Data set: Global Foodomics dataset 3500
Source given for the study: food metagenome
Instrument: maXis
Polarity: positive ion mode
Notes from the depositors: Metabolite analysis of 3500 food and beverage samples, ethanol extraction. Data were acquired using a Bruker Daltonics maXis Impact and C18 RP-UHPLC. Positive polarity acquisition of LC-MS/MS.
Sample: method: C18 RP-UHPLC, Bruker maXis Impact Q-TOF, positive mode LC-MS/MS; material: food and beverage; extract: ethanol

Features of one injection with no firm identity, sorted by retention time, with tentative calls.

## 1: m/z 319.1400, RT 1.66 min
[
m/z:130.064 int:66 assignment:C9H8N+
m/z:131.067 int:12
m/z:144.078 int:16
m/z:146.060 int:50 assignment:C9H8NO+
m/z:159.067 int:9
m/z:159.090 int:27 assignment:C10H11N2+
m/z:160.073 int:7
m/z:169.074 int:13 assignment:C11H9N2+
m/z:170.057 int:17
m/z:171.091 int:10 assignment:C11H11N2+
m/z:182.056 int:8 assignment:C7H8N3O3+
m/z:188.069 int:100 assignment:C11H10NO2+
m/z:189.073 int:8
m/z:215.082 int:10
m/z:216.120 int:9
m/z:217.124 int:9
m/z:239.083 int:10
m/z:243.075 int:18 assignment:C13H11N2O3+
]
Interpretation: [M+H]+ of C15H18N4O4; probably Asn-Trp, NC(=O)CC(N)C(=O)NC(Cc1c[nH]c2ccccc12)C(=O)O or a near isomer. Likely class: Carboxylic acids and derivatives.
Possible structures for C15H18N4O4 [M+H]+ (probability): Asn-Trp, NC(=O)CC(N)C(=O)NC(Cc1c[nH]c2ccccc12)C(=O)O 72%; other 28%

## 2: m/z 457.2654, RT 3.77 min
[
m/z:86.097 int:14 assignment:C5H12N+
m/z:116.072 int:15
m/z:120.082 int:3
m/z:129.100 int:3
m/z:141.102 int:5 assignment:C7H13N2O+
m/z:156.102 int:3
m/z:167.077 int:3
m/z:183.113 int:7
m/z:200.128 int:3
m/z:201.123 int:100 assignment:C9H17N2O3+
m/z:202.122 int:12 assignment:C13H16NO+
m/z:229.116 int:17 assignment:C10H17N2O4+
m/z:229.153 int:6 assignment:C11H21N2O3+
]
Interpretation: Ion formula probably C21H37N4O7+. A better scan would help confirm this.

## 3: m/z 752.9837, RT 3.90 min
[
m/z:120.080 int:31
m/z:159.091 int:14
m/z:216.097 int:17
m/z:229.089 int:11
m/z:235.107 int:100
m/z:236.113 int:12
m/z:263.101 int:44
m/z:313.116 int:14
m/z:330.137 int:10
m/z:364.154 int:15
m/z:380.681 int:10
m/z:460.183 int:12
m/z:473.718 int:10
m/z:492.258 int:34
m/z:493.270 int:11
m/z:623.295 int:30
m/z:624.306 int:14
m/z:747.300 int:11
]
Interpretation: Low-mass fragments fit 159.091 C10H11N2+, 120.080 C8H10N+. Formula: undetermined. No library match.
